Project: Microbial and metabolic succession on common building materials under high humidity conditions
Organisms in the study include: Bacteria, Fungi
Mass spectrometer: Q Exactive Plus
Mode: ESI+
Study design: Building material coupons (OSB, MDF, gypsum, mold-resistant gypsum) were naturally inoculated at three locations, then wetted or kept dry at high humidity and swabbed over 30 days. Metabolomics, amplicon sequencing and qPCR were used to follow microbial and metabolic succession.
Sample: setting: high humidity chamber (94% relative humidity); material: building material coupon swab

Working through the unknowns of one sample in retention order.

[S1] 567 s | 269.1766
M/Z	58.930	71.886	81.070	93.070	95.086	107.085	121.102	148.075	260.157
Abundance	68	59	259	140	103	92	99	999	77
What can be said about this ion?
Fragments with one fitting formula: 121.102 C9H13+, 107.085 C8H11+, 95.086 C7H11+, 93.070 C7H9+, 81.070 C6H9+. Formula candidates: C16H21N4+ (score 0.32, explains 78%). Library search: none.

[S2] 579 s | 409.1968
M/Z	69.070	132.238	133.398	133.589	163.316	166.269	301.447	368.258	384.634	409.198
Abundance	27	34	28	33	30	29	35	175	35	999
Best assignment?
Ion formula C23H30NaO5+; adduct and structure open. Another ion of the same compound would help confirm this.

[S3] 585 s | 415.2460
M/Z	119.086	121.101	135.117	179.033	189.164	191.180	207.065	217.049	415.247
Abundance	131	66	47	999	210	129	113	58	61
ion	C9H11+	C9H13+	C10H15+	C9H7O4+	C14H21+	C14H23+	C11H11O4+	C12H9O4+	precursor
Annotation?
Tentative composition C25H35O5+. Estimated probability 0.81.

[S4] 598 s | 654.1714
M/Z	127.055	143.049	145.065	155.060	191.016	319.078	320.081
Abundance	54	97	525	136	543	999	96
ion	C10H7+	C10H7O+	C10H9O+	-	C10H7O2S+	C20H15O2S+	-
Best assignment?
Tentative composition C40H32NO4S2+. Another ion of the same compound would help confirm this. Estimated probability 0.73.

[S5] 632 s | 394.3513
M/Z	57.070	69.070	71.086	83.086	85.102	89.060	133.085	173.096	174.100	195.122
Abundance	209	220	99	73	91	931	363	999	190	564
ion	C4H9+	C5H9+	C5H11+	C6H11+	C6H13+	-	-	-	-	C8H19O5+
Identity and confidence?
Likely formula C21H44O5 ([M+NH4]+, ion C21H48NO5+). Class: Organooxygen compounds. This scan alone may not settle the call. Estimated probability 0.91.
Candidates for C21H44O5 [M+NH4]+, with the chance of each: 2-[2-[2-(2-tridecoxyethoxy)ethoxy]ethoxy]ethanol, CCCCCCCCCCCCCOCCOCCOCCOCCO 0.12; 2-[2-[2-(2-tridecan-7-yloxyethoxy)ethoxy]ethoxy]ethanol, CCCCCCC(CCCCCC)OCCOCCOCCOCCO 0.06; CCCCCCCCCCCC(C)OCCOCCOCCOCCO (in silico) 0.04; none of these 0.78

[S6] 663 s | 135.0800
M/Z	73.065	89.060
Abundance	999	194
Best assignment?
Ion formula C9H11O+; adduct and structure open.

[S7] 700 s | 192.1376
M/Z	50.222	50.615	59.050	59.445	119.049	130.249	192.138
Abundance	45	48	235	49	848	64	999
ion	-	-	C3H7O+	-	C8H7O+	-	precursor
Best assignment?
Ion formula C12H18NO+; adduct and structure open. Class: Benzene and substituted derivatives. Estimated probability 1.00.

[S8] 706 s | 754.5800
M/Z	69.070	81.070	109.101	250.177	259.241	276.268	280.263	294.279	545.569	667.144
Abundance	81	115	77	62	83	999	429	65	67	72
ion	C5H9+	C6H9+	C8H13+	-	C19H31+	C19H34N+	C18H34NO+	C19H36NO+	-	-
Best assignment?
Likely formula C43H79NO9 ([M+H]+, ion C43H80NO9+). Estimated probability 0.84.
